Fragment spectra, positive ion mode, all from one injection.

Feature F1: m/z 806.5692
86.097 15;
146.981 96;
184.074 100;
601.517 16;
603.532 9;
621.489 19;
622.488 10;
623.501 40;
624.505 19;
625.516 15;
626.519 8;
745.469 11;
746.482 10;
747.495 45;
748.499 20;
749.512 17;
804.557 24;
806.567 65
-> Ion C46H81NO8P+, likely [M+H]+ of C46H80NO8P; structure open. It comes off at 9.8 min.

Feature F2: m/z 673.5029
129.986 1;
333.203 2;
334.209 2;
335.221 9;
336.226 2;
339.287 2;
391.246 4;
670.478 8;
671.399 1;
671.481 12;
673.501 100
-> Best ion formula, uncertain: C39H70NaO7+. A better scan would help confirm this. It comes off at 9.8 min.

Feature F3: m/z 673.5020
335.220 7 "C18H32NaO4+";
336.225 1;
339.281 1;
340.284 1;
391.248 4 "C23H35O5+";
392.243 1;
533.367 1;
559.399 1 "C32H56NaO6+";
670.473 2;
671.482 5;
673.502 100 "precursor"
-> Ion C39H70NaO7+, likely [M+Na]+ of C39H70O7; structure open. A better scan would help confirm this. Estimated probability 0.73. It comes off at 9.8 min.

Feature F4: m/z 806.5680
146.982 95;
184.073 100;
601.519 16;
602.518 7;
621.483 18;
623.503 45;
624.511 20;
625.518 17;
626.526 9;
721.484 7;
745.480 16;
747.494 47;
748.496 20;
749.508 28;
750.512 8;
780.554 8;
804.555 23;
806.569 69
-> The ion is C46H81NO8P+. A better scan would help confirm this. It comes off at 9.8 min.

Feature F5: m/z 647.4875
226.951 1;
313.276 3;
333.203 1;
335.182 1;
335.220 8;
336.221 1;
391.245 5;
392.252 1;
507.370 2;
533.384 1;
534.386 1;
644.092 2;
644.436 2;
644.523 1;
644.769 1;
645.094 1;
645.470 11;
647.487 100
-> Ion C37H68NaO7+, likely [M+Na]+ of C37H68O7; structure open. It comes off at 9.8 min.

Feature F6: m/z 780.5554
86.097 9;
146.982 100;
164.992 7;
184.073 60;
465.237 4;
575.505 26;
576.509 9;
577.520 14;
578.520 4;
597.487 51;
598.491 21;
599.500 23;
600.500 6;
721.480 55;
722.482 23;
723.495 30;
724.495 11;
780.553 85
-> Best ion formula, uncertain: C44H79NO8P+. A better scan would help confirm this. It comes off at 9.8 min.

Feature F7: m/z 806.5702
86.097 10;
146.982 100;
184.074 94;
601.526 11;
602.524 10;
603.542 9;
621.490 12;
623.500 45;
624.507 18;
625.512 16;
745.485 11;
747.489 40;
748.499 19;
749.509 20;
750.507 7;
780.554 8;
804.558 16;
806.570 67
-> The ion is C46H81NO8P+. It comes off at 9.8 min.

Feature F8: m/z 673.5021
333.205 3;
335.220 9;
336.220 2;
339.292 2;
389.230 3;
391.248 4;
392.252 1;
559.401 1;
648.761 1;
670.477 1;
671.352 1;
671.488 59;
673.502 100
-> Best ion formula, uncertain: C39H70NaO7+. A better scan would help confirm this. It comes off at 9.9 min.

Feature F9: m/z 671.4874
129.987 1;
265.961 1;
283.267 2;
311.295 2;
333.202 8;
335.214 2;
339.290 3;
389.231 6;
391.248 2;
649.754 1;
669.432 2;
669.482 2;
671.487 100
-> Best ion formula, uncertain: C39H68NaO7+. A better scan would help confirm this. It comes off at 10.0 min.

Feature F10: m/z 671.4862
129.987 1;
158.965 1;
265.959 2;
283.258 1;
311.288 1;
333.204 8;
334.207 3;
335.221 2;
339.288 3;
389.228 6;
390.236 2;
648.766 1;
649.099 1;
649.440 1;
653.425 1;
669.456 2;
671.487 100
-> The ion is C39H68NaO7+. A better scan would help confirm this. It comes off at 10.0 min.

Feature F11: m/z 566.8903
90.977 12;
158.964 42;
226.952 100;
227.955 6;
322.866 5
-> Reads as inorganic or metal-containing ion. Estimated probability 0.80. It comes off at 10.1 min.

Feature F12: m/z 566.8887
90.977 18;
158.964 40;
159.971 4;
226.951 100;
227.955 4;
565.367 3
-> Reads as inorganic or metal-containing ion. Estimated probability 0.80. It comes off at 10.1 min.

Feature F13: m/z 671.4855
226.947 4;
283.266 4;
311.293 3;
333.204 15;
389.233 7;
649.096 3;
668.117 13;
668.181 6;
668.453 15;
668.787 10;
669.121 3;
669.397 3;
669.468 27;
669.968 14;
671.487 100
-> Ion C39H68NaO7+, likely [M+Na]+ of C39H68O7; structure open. It comes off at 10.1 min.

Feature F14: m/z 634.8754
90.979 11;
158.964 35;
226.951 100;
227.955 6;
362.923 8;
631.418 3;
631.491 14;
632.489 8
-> Reads as inorganic or metal-containing ion. Estimated probability 0.80. It comes off at 10.3 min.

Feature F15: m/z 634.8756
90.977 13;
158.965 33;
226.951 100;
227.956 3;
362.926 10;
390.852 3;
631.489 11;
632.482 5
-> Reads as inorganic or metal-containing ion. Estimated probability 0.80. It comes off at 10.3 min.

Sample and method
Organism or sample type: Mus musculus
Mass spectrometer: impact
Preparation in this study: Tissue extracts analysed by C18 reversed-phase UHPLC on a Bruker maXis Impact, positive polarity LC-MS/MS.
Treatment: GBS colonization
Material: cervix
Method: C18 RP-UHPLC positive maXis Impact
MassIVE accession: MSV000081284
